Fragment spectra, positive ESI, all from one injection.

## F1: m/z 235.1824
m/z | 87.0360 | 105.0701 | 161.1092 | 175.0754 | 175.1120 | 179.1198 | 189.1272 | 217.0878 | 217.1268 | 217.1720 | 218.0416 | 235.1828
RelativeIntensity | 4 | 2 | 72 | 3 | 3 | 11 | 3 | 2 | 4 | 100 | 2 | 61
No confident match or formula. Eluted at 6.5 min.

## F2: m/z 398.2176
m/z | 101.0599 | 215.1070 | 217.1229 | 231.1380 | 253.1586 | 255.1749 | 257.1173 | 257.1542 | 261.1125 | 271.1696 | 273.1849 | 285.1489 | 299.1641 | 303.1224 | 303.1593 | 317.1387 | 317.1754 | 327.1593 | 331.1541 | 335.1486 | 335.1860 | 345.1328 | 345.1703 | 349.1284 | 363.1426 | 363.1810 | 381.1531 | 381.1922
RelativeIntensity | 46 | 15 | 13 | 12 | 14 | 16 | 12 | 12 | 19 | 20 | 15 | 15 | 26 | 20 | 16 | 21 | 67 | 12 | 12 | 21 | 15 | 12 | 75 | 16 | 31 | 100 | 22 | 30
Small ions: 101.0599 C5H9O2+. Eluted at 6.5 min.

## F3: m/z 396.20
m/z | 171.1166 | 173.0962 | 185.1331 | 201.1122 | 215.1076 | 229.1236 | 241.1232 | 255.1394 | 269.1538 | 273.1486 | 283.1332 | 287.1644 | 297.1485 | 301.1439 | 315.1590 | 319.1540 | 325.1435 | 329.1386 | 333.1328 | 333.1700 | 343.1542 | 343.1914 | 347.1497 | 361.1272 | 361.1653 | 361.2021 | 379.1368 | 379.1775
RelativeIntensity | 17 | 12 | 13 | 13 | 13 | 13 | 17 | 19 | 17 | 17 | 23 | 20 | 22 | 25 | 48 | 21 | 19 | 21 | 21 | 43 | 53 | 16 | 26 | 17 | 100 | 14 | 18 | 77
Small ions: 171.1166 C13H15+. Eluted at 6.6 min.

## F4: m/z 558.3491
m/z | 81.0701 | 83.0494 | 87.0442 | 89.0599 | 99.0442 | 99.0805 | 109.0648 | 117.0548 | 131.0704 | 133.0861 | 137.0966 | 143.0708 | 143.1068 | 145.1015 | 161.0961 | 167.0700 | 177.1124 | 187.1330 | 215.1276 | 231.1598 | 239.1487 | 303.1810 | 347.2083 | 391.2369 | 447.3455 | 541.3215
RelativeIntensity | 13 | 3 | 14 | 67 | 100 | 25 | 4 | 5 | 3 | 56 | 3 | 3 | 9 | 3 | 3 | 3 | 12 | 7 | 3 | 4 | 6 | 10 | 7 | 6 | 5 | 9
Small ions: 143.1068 C8H15O2+, 133.0861 C6H13O3+, 117.0548 C5H9O3+, 99.0805 C6H11O+, 99.0442 C5H7O2+, 89.0599 C4H9O2+, 87.0442 C4H7O2+, 81.0701 C6H9+. Often a marker: 133.0861 (polyethylene glycol unit), 89.0599 (polyethylene glycol unit); isomers are possible. Eluted at 6.6 min.

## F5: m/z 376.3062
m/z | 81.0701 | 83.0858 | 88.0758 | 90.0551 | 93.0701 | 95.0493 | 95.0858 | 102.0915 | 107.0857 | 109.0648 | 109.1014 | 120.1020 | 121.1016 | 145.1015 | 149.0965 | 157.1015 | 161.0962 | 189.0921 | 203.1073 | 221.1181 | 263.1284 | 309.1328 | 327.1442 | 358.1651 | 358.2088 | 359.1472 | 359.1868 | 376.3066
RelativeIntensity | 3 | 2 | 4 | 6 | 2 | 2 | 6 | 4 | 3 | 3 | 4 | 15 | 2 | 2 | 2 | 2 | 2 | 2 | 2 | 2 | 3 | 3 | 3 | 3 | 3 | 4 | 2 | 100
Small ions: 157.1015 C12H13+, 149.0965 C10H13O+, 145.1015 C11H13+, 121.1016 C9H13+, 120.1020 C5H14NO2+, 109.1014 C8H13+, 109.0648 C7H9O+, 107.0857 C8H11+, 102.0915 C5H12NO+, 95.0858 C7H11+, 95.0493 C6H7O+, 93.0701 C7H9+, 90.0551 C3H8NO2+, 88.0758 C4H10NO+, 83.0858 C6H11+, 81.0701 C6H9+. Eluted at 6.6 min.

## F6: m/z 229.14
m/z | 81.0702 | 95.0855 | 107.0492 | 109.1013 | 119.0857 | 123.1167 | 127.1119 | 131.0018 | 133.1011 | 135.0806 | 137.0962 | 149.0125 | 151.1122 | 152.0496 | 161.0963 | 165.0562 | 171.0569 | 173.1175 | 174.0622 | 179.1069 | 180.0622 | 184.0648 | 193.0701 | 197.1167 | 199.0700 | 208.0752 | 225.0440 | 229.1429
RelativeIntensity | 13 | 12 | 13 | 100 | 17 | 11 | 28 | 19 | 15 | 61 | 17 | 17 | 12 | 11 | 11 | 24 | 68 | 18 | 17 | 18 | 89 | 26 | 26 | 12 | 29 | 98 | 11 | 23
Not annotated. Eluted at 6.6 min.

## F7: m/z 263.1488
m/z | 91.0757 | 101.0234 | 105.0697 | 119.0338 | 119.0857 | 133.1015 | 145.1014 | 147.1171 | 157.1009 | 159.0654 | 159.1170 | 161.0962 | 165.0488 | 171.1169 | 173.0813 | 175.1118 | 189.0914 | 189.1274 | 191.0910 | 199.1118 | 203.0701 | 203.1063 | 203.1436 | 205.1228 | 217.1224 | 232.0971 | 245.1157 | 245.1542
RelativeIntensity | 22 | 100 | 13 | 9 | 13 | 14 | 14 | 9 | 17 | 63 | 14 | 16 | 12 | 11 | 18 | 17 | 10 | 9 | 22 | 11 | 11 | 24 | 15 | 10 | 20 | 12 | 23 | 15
Small ions: 159.0654 C7H11O4+, 101.0234 C4H5O3+, 91.0757 C4H11O2+. Eluted at 6.7 min.

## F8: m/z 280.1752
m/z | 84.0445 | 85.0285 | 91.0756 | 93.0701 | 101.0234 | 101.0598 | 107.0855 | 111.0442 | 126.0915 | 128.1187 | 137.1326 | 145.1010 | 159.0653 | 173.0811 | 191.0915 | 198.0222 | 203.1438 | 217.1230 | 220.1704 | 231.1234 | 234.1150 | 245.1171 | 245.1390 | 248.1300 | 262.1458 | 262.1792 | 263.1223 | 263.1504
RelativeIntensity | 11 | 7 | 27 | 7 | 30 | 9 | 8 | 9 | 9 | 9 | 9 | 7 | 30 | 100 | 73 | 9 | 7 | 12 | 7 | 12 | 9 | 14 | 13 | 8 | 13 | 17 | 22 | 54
Small ions: 101.0598 C5H9O2+, 91.0756 C4H11O2+. Eluted at 6.7 min.

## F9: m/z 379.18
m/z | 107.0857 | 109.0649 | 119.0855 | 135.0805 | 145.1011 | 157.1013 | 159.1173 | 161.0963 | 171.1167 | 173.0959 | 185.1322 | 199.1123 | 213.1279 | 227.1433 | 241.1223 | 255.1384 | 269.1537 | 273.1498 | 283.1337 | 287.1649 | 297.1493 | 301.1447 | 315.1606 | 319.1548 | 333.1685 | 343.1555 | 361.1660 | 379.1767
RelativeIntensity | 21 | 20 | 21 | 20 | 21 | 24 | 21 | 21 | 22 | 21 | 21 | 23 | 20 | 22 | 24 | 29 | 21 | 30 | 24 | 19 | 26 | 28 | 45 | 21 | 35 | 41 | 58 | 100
Reads as calcium adduct ion (CaC16H34NO4Cl+). Confidence 0.54. Eluted at 6.7 min.

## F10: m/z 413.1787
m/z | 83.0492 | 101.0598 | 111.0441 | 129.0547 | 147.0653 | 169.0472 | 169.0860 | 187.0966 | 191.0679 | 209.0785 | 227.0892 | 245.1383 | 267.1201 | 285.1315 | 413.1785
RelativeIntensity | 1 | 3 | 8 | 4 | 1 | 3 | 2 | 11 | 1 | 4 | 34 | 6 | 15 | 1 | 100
Small ions: 129.0547 C6H9O3+, 111.0441 C6H7O2+, 101.0598 C5H9O2+. Eluted at 6.7 min.

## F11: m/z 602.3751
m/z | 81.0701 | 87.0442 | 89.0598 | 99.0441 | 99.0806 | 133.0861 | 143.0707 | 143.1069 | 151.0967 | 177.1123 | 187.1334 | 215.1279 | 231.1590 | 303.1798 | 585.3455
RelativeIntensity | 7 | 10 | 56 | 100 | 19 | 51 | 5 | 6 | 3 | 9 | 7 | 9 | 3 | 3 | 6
Small ions: 143.1069 C8H15O2+, 133.0861 C6H13O3+, 99.0806 C6H11O+, 99.0441 C5H7O2+, 89.0598 C4H9O2+, 87.0442 C4H7O2+, 81.0701 C6H9+. Often a marker: 133.0861 (polyethylene glycol unit), 89.0598 (polyethylene glycol unit); isomers are possible. Eluted at 6.7 min.

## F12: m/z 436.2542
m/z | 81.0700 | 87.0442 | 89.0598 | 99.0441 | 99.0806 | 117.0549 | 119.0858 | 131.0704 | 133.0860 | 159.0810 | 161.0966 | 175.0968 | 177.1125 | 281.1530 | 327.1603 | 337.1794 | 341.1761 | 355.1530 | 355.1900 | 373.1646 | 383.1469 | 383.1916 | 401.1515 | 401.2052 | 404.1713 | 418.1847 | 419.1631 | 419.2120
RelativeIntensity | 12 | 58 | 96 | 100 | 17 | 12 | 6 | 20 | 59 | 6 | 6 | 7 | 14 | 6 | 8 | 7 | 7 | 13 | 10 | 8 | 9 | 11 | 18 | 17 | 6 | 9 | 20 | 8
Small ions: 133.0860 C6H13O3+, 131.0704 C6H11O3+, 119.0858 C9H11+, 117.0549 C5H9O3+, 99.0806 C6H11O+, 99.0441 C5H7O2+, 89.0598 C4H9O2+, 87.0442 C4H7O2+, 81.0700 C6H9+. Often a marker: 133.0860 (polyethylene glycol unit), 89.0598 (polyethylene glycol unit); isomers are possible. Eluted at 6.7 min.

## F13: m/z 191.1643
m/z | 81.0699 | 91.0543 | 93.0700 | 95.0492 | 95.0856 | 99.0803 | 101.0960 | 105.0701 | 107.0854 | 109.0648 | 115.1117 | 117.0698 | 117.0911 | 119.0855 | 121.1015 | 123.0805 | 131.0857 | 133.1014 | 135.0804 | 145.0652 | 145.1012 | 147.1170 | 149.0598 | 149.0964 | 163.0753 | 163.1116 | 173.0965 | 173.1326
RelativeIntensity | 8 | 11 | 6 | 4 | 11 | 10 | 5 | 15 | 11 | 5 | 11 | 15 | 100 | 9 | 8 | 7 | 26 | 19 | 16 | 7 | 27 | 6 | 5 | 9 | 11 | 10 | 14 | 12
Small ions: 117.0911 C6H13O2+, 115.1117 C7H15O+, 101.0960 C6H13O+. Eluted at 6.7 min.

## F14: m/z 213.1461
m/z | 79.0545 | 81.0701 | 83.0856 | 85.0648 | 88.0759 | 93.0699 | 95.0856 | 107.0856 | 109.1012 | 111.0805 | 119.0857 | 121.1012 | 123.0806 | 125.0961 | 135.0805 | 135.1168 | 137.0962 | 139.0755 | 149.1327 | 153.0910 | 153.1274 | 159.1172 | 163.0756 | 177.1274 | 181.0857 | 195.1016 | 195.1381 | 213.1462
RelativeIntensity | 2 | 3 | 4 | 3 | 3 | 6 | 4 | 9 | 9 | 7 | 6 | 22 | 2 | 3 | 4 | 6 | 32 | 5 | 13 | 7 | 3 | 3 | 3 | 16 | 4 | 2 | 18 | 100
Small ions: 137.0962 C9H13O+. Eluted at 6.7 min.

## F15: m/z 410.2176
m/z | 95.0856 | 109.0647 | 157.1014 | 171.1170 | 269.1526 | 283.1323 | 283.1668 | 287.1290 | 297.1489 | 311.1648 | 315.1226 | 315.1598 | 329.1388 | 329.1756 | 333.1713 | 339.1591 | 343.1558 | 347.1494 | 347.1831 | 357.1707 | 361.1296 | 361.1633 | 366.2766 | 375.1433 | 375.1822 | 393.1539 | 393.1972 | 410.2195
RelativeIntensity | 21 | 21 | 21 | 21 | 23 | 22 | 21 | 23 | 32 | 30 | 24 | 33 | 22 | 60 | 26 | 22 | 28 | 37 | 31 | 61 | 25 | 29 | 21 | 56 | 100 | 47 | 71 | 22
Small ions: 171.1170 C13H15+, 157.1014 C12H13+, 109.0647 C7H9O+, 95.0856 C7H11+. Eluted at 6.8 min.

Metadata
Source given for the study: environmental samples
Mass spectrometer: Q Exactive
Study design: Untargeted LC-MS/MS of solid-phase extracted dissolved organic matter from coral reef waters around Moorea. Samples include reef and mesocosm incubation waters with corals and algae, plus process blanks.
Sample metadata: setting: coral reef, Moorea; material: reef seawater dissolved organic matter (PPL extract); extract: solid-phase extraction (PPL)
Dataset: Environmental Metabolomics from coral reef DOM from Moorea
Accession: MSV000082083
